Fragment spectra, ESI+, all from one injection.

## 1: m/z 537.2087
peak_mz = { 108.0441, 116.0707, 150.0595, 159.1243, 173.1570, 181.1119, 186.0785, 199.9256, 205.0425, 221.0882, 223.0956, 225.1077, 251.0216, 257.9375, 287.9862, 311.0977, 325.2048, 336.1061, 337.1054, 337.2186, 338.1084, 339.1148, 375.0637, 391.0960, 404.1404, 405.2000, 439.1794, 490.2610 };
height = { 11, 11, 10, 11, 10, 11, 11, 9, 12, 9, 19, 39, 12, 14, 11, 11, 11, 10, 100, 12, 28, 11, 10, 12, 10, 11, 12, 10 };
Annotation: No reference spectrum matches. No confident formula. By mass alone: 116.0707 C5H10NO2+, 108.0441 C6H6NO+. Retention 1.2 min.

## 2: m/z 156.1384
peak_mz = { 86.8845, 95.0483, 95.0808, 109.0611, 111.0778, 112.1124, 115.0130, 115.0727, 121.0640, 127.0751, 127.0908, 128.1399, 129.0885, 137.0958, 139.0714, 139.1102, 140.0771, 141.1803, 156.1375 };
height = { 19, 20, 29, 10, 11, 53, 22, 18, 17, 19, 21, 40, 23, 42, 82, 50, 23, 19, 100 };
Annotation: Best ion formula, uncertain: C9H18NO+. Retention 2.1 min.

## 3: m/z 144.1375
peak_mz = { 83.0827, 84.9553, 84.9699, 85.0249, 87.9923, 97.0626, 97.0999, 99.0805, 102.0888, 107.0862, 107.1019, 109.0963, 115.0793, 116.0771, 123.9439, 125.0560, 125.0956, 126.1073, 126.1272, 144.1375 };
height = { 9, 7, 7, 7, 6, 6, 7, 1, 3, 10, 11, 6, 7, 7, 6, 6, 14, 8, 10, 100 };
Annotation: Best ion formula, uncertain: C8H18NO+. This scan alone may not settle the call. Retention 2.2 min.

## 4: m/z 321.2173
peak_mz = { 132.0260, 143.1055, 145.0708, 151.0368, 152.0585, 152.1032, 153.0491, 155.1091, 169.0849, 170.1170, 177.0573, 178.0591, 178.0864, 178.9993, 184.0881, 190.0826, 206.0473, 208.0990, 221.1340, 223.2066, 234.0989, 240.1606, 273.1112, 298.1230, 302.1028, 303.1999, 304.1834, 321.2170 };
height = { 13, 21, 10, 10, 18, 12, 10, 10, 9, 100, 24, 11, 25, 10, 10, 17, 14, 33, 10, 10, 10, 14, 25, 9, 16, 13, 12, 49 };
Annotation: Likely formula C18H28N2O3 ([M+H]+, ion C18H29N2O3+). Retention 2.9 min.

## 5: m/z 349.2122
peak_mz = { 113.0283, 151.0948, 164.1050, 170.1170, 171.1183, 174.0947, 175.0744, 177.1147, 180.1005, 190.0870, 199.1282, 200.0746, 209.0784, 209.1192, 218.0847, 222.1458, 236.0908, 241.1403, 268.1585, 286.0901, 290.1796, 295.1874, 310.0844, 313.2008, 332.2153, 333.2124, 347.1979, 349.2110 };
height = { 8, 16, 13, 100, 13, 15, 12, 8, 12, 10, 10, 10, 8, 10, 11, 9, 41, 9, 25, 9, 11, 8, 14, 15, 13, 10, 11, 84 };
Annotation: Likely formula C19H28N2O4 ([M+H]+, ion C19H29N2O4+). Retention 3.1 min.

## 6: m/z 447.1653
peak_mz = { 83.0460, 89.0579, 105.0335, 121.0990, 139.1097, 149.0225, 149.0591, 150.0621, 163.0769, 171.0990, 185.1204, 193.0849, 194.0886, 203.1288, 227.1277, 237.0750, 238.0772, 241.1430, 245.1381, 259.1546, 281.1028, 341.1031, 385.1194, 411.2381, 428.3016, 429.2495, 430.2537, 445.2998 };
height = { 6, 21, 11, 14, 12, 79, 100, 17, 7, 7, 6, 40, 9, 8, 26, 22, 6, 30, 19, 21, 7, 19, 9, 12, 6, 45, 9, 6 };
ion = ["", "", "C7H5O+", "", "", "C8H5O3+", "C9H9O2+", "", "", "", "", "C11H13O3+", "", "", "C12H19O4+", "C12H13O5+", "", "C13H21O4+", "C12H21O5+", "", "", "", "", "", "", "", "", ""]
Annotation: Likely formula C23H26O9 ([M+H]+, ion C23H27O9+). Class: Benzene and substituted derivatives. Retention 4.7 min.
Possible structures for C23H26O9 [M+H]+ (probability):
  O=C(OCCOCCOC(=O)c1ccccc1C(=O)OCCOCCO)c1ccccc1 (in silico), p=22%
  not listed, p=78%

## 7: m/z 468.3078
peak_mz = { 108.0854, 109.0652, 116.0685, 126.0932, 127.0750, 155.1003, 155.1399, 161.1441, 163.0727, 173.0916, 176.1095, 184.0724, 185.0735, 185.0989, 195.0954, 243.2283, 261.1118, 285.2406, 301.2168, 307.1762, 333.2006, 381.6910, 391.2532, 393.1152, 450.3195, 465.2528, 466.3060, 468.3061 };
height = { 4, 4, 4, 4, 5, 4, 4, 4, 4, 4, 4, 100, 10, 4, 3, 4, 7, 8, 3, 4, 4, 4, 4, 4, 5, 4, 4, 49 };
ion = ["", "C7H9O+", "", "", "C7H11O2+", "", "", "", "", "", "", "C5H15NO4P+", "", "", "", "", "", "C17H33O3+", "", "", "", "", "", "", "", "", "", "precursor"]
Annotation: Best ion formula, uncertain: C22H47NO7P+. Class: Glycerophospholipids. Retention 5.4 min.

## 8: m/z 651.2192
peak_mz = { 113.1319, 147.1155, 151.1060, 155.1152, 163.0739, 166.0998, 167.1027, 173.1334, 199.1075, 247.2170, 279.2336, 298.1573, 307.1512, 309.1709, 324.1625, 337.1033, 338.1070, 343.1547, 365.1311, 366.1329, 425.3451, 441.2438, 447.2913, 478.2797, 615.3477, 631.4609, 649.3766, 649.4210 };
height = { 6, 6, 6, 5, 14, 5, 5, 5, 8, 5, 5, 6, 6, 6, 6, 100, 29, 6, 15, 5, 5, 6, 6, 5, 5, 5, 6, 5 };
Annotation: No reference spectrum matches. No confident formula. By mass alone: 147.1155 C11H15+, 113.1319 C8H17+. Retention 6.1 min.

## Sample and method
Species: Homo sapiens
Mass spectrometer: maXis
Study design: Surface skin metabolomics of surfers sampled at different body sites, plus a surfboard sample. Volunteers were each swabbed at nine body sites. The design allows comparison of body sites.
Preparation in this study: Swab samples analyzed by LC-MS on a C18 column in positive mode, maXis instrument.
Material: swab, mouth
Method: C18 column, positive mode, maXis
Study: Surferbiome London
Tags: surferbiome, american gut
